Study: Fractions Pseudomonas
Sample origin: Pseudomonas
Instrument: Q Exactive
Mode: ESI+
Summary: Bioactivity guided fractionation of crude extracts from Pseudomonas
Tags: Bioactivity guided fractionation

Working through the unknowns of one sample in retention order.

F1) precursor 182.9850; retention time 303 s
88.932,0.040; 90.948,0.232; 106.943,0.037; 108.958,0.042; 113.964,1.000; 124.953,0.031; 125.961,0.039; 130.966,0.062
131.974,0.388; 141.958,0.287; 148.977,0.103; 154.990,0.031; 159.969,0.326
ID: Probably not a sample metabolite as such: iron adduct ion, FeC5H7N2O2+. Estimated probability 0.91.

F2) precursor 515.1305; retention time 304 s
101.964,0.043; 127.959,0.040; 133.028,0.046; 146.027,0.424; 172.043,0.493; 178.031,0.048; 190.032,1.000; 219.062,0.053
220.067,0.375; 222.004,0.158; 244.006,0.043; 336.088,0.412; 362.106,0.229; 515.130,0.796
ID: Tentative formulas, best first: C25H27N2O6S2+ 0.20.

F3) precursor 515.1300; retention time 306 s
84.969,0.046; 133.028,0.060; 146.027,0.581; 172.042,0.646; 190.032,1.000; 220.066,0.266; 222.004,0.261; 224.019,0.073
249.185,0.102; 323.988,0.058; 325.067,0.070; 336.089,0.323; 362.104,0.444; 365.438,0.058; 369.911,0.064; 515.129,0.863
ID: Tentative formulas, best first: C25H27N2O6S2+ 0.20.

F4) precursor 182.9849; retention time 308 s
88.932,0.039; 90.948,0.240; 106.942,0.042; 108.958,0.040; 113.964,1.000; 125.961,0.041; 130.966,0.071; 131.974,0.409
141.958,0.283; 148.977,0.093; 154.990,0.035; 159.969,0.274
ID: Probably not a sample metabolite as such: iron adduct ion, FeC5H7N2O2+. Estimated probability 0.91.

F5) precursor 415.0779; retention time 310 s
120.044,0.065 (C7H6NO+); 137.005,0.172 (C7H5OS+); 178.032,0.095 (C9H8NOS+); 190.032,0.358 (C10H8NOS+); 208.042,1.000 (C10H10NO2S+); 415.077,0.127 (precursor)
ID: Tentative composition C20H19N2O4S2+. Estimated probability 0.77.

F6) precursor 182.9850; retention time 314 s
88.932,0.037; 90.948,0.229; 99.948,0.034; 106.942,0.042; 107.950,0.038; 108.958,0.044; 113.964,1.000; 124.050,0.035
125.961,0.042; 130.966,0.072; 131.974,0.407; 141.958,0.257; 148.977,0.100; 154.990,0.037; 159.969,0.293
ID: Probably not a sample metabolite as such: iron adduct ion, FeC5H7N2O2+. Estimated probability 0.91.

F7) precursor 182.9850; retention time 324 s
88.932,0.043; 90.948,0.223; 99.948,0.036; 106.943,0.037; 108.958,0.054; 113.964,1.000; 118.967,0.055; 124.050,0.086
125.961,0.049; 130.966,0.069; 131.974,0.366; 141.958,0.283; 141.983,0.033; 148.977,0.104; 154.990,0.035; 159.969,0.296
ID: Probably not a sample metabolite as such: iron adduct ion, FeC5H7N2O2+. Estimated probability 0.91.

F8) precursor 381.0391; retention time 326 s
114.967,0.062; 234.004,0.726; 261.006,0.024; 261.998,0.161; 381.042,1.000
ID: Tentative formulas, best first: C15H13N2O8S+ 0.69. Top candidate: [M+H]+ of C15H12N2O8S.

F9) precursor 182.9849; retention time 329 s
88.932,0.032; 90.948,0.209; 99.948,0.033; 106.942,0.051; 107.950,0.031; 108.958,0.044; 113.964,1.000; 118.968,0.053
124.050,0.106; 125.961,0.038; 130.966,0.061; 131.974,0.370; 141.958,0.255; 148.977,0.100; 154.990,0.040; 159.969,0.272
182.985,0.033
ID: Likely inorganic or metal-containing ion. Estimated probability 0.80.

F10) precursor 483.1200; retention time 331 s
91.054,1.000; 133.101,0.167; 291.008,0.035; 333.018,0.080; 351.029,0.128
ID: Small ions: 133.101 C10H13+, 91.054 C7H7+. Tentative formulas, best first: C15H23N4O14+ 0.17.

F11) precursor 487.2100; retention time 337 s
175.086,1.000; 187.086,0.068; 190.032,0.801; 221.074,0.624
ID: Tentative formulas, best first: C22H35N2O8S+ 0.28.

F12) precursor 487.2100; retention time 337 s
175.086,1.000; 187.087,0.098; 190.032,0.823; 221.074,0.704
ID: Tentative formulas, best first: C22H35N2O8S+ 0.28.

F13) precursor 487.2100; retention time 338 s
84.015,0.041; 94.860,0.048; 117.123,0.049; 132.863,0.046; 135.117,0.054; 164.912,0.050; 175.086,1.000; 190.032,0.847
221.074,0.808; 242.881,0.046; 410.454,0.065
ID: Small ions: 135.117 C10H15+. Tentative formulas, best first: C22H35N2O8S+ 0.16.

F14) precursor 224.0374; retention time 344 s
86.990,0.035 (C3H3OS+); 90.947,0.039; 105.000,0.041 (C3H5O2S+); 113.964,0.269 (C3NO2S+); 120.044,0.717 (C7H6NO+); 131.974,0.105 (C3H2NO3S+ loss of C7H8); 141.959,0.317 (C4NO3S+ loss of C6H10); 155.974,0.034
159.969,0.315; 178.032,0.426 (C9H8NOS+ loss of CH2O2); 200.972,0.036; 224.037,1.000 (precursor)
ID: Tentatively Dihydroaeruginoic acid, O=C(O)C1CSC(c2ccccc2O)=N1 (C10H9NO3S, [M+H]+). Estimated probability 0.66.
Chance of each structure for C10H9NO3S [M+H]+: Dihydroaeruginoic acid, O=C(O)C1CSC(c2ccccc2O)=N1 (66%); O=C(O)C1CSC(c2ccc(O)cc2)=N1 (4%); O=C(O)C1CN=C(c2cccc(O)c2)S1 (4%); O=C(O)C1CN=C(c2ccccc2O)S1 (3%); none of these (23%)

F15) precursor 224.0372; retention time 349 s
86.990,0.054 (C3H3OS+); 90.948,0.023; 113.964,0.345 (C3NO2S+); 120.044,0.713 (C7H6NO+); 131.974,0.088 (C3H2NO3S+ loss of C7H8); 141.958,0.338 (C4NO3S+ loss of C6H10); 155.974,0.054; 159.969,0.383
178.032,0.466 (C9H8NOS+ loss of CH2O2); 182.985,0.023; 200.972,0.049; 224.037,1.000 (precursor)
ID: Tentatively Dihydroaeruginoic acid, O=C(O)C1CSC(c2ccccc2O)=N1 (C10H9NO3S, [M+H]+). Likely class: Carboxylic acids and derivatives. Estimated probability 0.66.
Chance of each structure for C10H9NO3S [M+H]+: Dihydroaeruginoic acid, O=C(O)C1CSC(c2ccccc2O)=N1 (66%); O=C(O)C1CSC(c2ccc(O)cc2)=N1 (4%); O=C(O)C1CN=C(c2cccc(O)c2)S1 (4%); O=C(O)C1CN=C(c2ccccc2O)S1 (3%); none of these (23%)

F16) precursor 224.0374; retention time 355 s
86.990,0.036 (C3H3OS+); 90.947,0.047; 105.000,0.037 (C3H5O2S+); 113.964,0.274 (C3NO2S+); 120.044,0.676 (C7H6NO+); 131.974,0.098 (C3H2NO3S+ loss of C7H8); 141.958,0.273 (C4NO3S+ loss of C6H10); 148.977,0.035
155.975,0.063; 159.969,0.347; 177.956,0.038; 178.032,0.414 (C9H8NOS+ loss of CH2O2); 224.037,1.000 (precursor)
ID: Tentatively Dihydroaeruginoic acid, O=C(O)C1CSC(c2ccccc2O)=N1 (C10H9NO3S, [M+H]+). Likely class: Carboxylic acids and derivatives. Estimated probability 0.66.
Chance of each structure for C10H9NO3S [M+H]+: Dihydroaeruginoic acid, O=C(O)C1CSC(c2ccccc2O)=N1 (66%); O=C(O)C1CSC(c2ccc(O)cc2)=N1 (4%); O=C(O)C1CN=C(c2cccc(O)c2)S1 (4%); O=C(O)C1CN=C(c2ccccc2O)S1 (3%); none of these (23%)
